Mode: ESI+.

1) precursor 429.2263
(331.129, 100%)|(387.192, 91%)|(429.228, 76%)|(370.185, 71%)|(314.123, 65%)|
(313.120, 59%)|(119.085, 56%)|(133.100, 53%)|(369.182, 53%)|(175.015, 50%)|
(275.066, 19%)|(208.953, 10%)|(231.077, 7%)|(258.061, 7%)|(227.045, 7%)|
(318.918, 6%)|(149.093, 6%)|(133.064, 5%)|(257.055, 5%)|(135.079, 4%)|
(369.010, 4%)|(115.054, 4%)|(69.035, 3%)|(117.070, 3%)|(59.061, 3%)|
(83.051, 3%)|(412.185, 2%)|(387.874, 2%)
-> Tentative composition C25H33O6+. This scan alone may not settle the call. Much of the strong signal is not assigned to this ion. Retention time: 48 s.

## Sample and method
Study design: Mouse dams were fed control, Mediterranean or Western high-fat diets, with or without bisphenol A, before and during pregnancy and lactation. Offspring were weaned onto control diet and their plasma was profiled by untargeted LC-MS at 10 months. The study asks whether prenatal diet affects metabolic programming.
Run type: pooled QC
Project: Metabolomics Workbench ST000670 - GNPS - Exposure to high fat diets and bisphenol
